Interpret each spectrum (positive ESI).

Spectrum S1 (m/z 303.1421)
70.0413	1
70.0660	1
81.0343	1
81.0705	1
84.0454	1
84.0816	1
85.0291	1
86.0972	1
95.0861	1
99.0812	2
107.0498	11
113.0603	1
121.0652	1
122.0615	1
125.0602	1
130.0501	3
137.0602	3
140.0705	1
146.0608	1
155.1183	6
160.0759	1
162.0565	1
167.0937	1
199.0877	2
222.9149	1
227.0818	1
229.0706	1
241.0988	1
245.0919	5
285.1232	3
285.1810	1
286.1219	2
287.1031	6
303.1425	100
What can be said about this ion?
By mass alone: 167.0937 C7H11N4O+, 155.1183 C8H15N2O+, 130.0501 C5H8NO3+, 125.0602 C7H9O2+, 121.0652 C8H9O+, 113.0603 C6H9O2+, 107.0498 C7H7O+, 99.0812 C6H11O+, 95.0861 C7H11+, 86.0972 C5H12N+, 85.0291 C4H5O2+, 84.0816 C5H10N+, 81.0705 C6H9+, 81.0343 C5H5O+. tR 7.4 min.

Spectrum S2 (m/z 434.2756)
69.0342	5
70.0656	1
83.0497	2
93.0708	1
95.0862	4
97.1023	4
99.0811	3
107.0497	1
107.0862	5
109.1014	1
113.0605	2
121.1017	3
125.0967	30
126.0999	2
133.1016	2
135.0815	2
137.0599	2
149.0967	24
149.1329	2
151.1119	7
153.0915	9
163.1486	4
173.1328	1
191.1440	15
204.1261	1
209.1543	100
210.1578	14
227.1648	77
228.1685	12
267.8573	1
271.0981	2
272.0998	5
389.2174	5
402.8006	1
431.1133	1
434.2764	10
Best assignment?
C21H40NO8+; most likely C21H36O8 as [M+NH4]+. No structure assigned. Estimated probability 0.80. tR 7.3 min.
Assigned peaks: 434.2764: precursor | 227.1648: C13H23O3+ | 209.1543: C13H21O2+ | 191.1440: C13H19O+ | 163.1486: C12H19+ | 153.0915: C9H13O2+ | 151.1119: C10H15O+ | 149.0967: C10H13O+ | 125.0967: C8H13O+ | 107.0862: C8H11+ | 95.0862: C7H11+ | 69.0342: C4H5O+

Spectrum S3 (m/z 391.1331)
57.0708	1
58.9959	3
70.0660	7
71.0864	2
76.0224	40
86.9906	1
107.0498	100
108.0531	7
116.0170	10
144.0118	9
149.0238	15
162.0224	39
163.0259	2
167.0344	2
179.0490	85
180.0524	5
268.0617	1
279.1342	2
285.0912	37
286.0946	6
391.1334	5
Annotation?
C19H23N2O5S+; most likely C19H22N2O5S as [M+H]+. No structure assigned. Estimated probability 0.80. tR 7.4 min.
Assigned peaks: 391.1334: precursor | 285.0912: C12H17N2O4S+ | 179.0490: C5H11N2O3S+ | 162.0224: C5H8NO3S+ | 149.0238: C8H5O3+ | 144.0118: C5H6NO2S+ | 116.0170: C4H6NOS+ | 107.0498: C7H7O+ | 76.0224: C2H6NS+ | 70.0660: C4H8N+

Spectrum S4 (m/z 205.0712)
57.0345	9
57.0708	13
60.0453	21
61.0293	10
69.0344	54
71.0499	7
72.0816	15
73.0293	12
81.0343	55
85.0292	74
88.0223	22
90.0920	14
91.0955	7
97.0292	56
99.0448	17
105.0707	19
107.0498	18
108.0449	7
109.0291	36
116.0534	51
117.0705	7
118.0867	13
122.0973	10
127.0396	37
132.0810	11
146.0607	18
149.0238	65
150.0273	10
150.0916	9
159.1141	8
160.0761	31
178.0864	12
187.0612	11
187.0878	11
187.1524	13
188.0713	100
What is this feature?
The ion is C8H13O6+. tR 7.3 min.

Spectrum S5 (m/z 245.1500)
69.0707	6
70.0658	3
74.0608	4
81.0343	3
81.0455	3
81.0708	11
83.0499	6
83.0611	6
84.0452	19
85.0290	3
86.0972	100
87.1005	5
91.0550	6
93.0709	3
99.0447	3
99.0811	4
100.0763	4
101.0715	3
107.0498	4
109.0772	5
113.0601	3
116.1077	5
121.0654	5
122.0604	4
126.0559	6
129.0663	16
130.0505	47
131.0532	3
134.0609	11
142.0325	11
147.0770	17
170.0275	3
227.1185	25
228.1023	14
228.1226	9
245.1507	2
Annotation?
[M+H]+ of C11H20N2O4; probably hexanoylglutamine, CCCCCC(=O)NC(CCC(N)=O)C(=O)O or a near isomer. Class: Carboxylic acids and derivatives. Estimated probability 0.82. tR 7.4 min.
Chance of each structure for C11H20N2O4 [M+H]+: 32% hexanoylglutamine, CCCCCC(=O)NC(CCC(N)=O)C(=O)O | 27% isocaproylglutamine, CC(C)CCC(=O)NC(CCC(N)=O)C(=O)O | 41% something else
Assigned peaks: 245.1507: precursor | 147.0770: C5H11N2O3+ | 134.0609: C8H8NO+ | 130.0505: C5H8NO3+ | 129.0663: C5H9N2O2+ | 126.0559: C6H8NO2+ | 121.0654: C8H9O+ | 116.1077: C6H14NO+ | 109.0772: C6H9N2+ | 107.0498: C7H7O+ | 91.0550: C7H7+ | 86.0972: C5H12N+ | 84.0452: C4H6NO+ | 83.0611: C4H7N2+ | 83.0499: C5H7O+ | 81.0708: C6H9+ | 69.0707: C5H9+

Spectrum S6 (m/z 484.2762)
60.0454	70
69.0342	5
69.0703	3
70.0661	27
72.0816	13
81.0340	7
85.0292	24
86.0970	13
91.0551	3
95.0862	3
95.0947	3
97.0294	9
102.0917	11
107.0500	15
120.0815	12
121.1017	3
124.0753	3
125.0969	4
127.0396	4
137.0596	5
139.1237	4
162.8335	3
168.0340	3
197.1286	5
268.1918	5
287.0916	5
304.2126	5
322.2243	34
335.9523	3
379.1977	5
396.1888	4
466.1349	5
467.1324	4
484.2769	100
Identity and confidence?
Ion formula probably C21H42NO11+. Estimated probability 0.51. tR 7.3 min.
Assigned peaks: 484.2769: precursor | 396.1888: C16H30NO10+ | 379.1977: C17H31O9+ | 322.2243: C15H32NO6+ | 304.2126: C15H30NO5+ | 137.0596: C8H9O2+ | 127.0396: C6H7O3+ | 125.0969: C8H13O+ | 121.1017: C9H13+ | 120.0815: C8H10N+ | 107.0500: C7H7O+ | 102.0917: C5H12NO+ | 97.0294: C5H5O2+ | 95.0862: C7H11+ | 86.0970: C5H12N+ | 85.0292: C4H5O2+ | 81.0340: C5H5O+ | 72.0816: C4H10N+ | 70.0661: C4H8N+ | 69.0703: C5H9+ | 69.0342: C4H5O+ | 60.0454: C2H6NO+

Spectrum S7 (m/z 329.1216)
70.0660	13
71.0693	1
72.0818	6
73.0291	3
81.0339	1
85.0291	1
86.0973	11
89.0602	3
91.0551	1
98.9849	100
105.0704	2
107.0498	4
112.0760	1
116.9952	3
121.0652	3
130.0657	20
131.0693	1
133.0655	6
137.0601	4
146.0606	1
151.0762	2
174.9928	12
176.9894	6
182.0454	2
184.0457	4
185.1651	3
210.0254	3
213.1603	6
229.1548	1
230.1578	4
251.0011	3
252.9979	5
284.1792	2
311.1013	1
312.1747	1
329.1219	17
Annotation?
By mass alone: 130.0657 C9H8N+, 86.0973 C5H12N+. Commonly read as 130.0657 (indole methylene), though other structures fit. tR 7.4 min.

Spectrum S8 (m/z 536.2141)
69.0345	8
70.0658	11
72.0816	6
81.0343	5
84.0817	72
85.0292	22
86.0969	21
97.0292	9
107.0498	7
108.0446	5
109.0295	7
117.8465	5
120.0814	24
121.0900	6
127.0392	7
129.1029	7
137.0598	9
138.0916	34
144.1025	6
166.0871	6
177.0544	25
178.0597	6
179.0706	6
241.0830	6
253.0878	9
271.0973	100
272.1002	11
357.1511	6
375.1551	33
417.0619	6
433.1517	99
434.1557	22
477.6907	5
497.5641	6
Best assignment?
Ion formula probably C26H34NO11+. Estimated probability 0.65. tR 7.4 min.
Assigned peaks: 433.1517: C22H25O9+ | 375.1551: C16H25NO9+• | 357.1511: C24H21O3+ | 271.0973: C16H15O4+ | 253.0878: C16H13O3+ | 179.0706: C10H11O3+ | 166.0871: C9H12NO2+ | 137.0598: C8H9O2+ | 127.0392: C6H7O3+ | 109.0295: C6H5O2+ | 107.0498: C7H7O+ | 97.0292: C5H5O2+ | 85.0292: C4H5O2+ | 81.0343: C5H5O+ | 69.0345: C4H5O+

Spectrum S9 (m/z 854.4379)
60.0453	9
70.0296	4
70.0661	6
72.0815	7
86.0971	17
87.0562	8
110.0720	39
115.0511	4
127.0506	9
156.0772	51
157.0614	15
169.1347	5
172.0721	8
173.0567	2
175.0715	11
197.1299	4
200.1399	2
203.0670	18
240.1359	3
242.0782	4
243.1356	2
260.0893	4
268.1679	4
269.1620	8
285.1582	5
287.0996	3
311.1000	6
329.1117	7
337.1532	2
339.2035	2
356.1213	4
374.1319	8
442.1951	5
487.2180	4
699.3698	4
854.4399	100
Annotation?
Ion formula probably C36H60N11O13+. Estimated probability 0.58. tR 7.3 min.
Assigned peaks: 854.4399: precursor | 699.3698: C30H51N8O11+ | 311.1000: C12H15N4O6+ | 269.1620: C12H21N4O3+ | 260.0893: C9H14N3O6+ | 242.0782: C9H12N3O5+ | 240.1359: C11H18N3O3+ | 203.0670: C7H11N2O5+ | 197.1299: C10H17N2O2+ | 175.0715: C6H11N2O4+ | 173.0567: C6H9N2O4+ | 172.0721: C6H10N3O3+ | 169.1347: C9H17N2O+ | 157.0614: C6H9N2O3+ | 156.0772: C6H10N3O2+ | 127.0506: C5H7N2O2+ | 115.0511: C4H7N2O2+ | 110.0720: C5H8N3+ | 87.0562: C3H7N2O+ | 86.0971: C5H12N+ | 72.0815: C4H10N+ | 70.0661: C4H8N+ | 70.0296: C3H4NO+ | 60.0453: C2H6NO+

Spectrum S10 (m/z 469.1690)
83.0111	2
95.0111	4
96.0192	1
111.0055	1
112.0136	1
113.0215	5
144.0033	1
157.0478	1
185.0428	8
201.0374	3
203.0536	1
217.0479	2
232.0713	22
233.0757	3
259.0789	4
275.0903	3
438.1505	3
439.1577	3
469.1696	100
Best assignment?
Tentatively COc1cc(C=CCO)cc(OC)c1OC(CO)COC1OC(CO)C(O)C(O)C1O or a related isomer (C20H30O11, [M+Na]+). Estimated probability 0.65. tR 7.4 min.
Chance of each structure for C20H30O11 [M+Na]+: 65% COc1cc(C=CCO)cc(OC)c1OC(CO)COC1OC(CO)C(O)C(O)C1O | 35% something else
Assigned peaks: 469.1696: precursor | 275.0903: C13H16NaO5+ | 232.0713: C11H13NaO4+• | 217.0479: C10H10NaO4+ | 203.0536: C6H12NaO6+ | 201.0374: C6H10NaO6+ | 185.0428: C6H10NaO5+ | 157.0478: C5H10NaO4+ | 113.0215: C3H6NaO3+ | 95.0111: C3H4NaO2+ | 83.0111: C2H4NaO2+

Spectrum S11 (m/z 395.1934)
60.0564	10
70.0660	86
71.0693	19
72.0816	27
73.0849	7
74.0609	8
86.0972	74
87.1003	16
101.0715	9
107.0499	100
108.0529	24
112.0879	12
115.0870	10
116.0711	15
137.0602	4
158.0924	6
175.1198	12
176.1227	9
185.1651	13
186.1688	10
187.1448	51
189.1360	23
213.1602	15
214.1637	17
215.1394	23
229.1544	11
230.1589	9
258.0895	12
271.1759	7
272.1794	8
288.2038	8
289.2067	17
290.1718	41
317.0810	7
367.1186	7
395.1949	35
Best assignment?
C18H27N4O6+; most likely C18H26N4O6 as [M+H]+. No structure assigned. This scan alone may not settle the call. Estimated probability 0.72. tR 7.4 min.
Assigned peaks: 395.1949: precursor | 290.1718: C12H24N3O5+ | 258.0895: C15H14O4+• | 215.1394: C10H19N2O3+ | 213.1602: C11H21N2O2+ | 189.1360: C7H17N4O2+ | 187.1448: C9H19N2O2+ | 185.1651: C10H21N2O+ | 175.1198: C6H15N4O2+ | 158.0924: C6H12N3O2+ | 116.0711: C5H10NO2+ | 115.0870: C5H11N2O+ | 112.0879: C5H10N3+ | 107.0499: C7H7O+ | 101.0715: C4H9N2O+ | 86.0972: C5H12N+ | 74.0609: C3H8NO+ | 72.0816: C4H10N+ | 70.0660: C4H8N+

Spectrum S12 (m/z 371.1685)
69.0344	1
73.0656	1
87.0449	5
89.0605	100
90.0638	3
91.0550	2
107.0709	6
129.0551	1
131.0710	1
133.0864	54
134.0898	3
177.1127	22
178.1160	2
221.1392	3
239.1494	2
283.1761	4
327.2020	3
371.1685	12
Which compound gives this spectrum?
C16H28NaO8+; most likely C16H28O8 as [M+Na]+. No structure assigned. This ion alone may not settle the call. Estimated probability 0.90. tR 7.3 min.
Assigned peaks: 371.1685: precursor | 177.1127: C8H17O4+ | 133.0864: C6H13O3+ | 107.0709: C4H11O3+ | 89.0605: C4H9O2+ | 87.0449: C4H7O2+

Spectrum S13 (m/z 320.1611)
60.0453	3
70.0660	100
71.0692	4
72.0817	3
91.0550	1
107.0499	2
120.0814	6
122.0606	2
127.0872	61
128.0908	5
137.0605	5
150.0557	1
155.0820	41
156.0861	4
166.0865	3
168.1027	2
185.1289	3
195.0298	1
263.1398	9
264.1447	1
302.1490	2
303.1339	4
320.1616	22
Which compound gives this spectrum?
[M+H]+ of C16H21N3O4; probably Gly-Pro-Phe, NCC(=O)N1CCCC1C(=O)NC(Cc1ccccc1)C(=O)O or a near isomer. Class: Polypeptides. Estimated probability 0.77. tR 7.3 min.
Chance of each structure for C16H21N3O4 [M+H]+: 77% Gly-Pro-Phe, NCC(=O)N1CCCC1C(=O)NC(Cc1ccccc1)C(=O)O | 23% something else
Assigned peaks: 320.1616: precursor | 263.1398: C14H19N2O3+ | 155.0820: C7H11N2O2+ | 137.0605: C8H9O2+ | 127.0872: C6H11N2O+ | 120.0814: C8H10N+ | 70.0660: C4H8N+

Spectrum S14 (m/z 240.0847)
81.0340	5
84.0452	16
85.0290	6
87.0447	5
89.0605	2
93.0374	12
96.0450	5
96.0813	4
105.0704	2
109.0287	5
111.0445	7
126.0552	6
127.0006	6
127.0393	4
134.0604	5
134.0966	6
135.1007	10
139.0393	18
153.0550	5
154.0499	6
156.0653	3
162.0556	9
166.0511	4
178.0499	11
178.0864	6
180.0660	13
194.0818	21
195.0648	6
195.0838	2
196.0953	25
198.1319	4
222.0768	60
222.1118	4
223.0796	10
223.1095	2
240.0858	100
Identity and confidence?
The ion is C9H15NNaO5+. This ion alone may not settle the call. tR 7.3 min.

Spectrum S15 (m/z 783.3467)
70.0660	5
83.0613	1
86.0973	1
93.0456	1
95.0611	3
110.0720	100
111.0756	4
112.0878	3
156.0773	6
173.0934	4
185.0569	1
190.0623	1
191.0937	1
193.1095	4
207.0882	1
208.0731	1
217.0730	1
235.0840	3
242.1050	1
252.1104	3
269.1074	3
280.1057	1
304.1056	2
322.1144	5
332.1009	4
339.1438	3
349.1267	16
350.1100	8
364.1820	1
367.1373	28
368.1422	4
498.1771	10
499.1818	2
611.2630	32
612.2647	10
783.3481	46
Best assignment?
Ion formula probably C32H51N10O11S+. Estimated probability 0.79. tR 7.3 min.
Assigned peaks: 783.3481: precursor | 611.2630: C25H39N8O8S+ | 193.1095: C9H13N4O+ | 156.0773: C6H10N3O2+ | 110.0720: C5H8N3+ | 70.0660: C4H8N+

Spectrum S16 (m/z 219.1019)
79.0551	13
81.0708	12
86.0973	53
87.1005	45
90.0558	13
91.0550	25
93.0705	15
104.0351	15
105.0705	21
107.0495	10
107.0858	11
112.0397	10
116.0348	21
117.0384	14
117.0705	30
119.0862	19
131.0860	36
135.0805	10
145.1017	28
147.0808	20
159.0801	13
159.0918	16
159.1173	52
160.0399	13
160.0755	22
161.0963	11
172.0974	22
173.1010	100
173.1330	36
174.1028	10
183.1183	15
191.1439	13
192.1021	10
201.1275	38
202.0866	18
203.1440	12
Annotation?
Losses from the precursor: C2H4O2 to 159.0801, C2H2O3 to 145.1017. By mass alone: 159.1173 C12H15+, 147.0808 C10H11O+, 145.1017 C11H13+, 131.0860 C10H11+, 119.0862 C9H11+, 117.0705 C9H9+, 107.0858 C8H11+, 107.0495 C7H7O+, 105.0705 C8H9+, 93.0705 C7H9+, 91.0550 C7H7+, 86.0973 C5H12N+, 79.0551 C6H7+. Commonly read as 91.0550 (benzyl or tropylium), 86.0973 (leucine or isoleucine immonium), though other structures fit. tR 7.3 min.

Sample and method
Source: Cyrtopodium glutiniferum
MS platform: Q Exactive Plus
Preparation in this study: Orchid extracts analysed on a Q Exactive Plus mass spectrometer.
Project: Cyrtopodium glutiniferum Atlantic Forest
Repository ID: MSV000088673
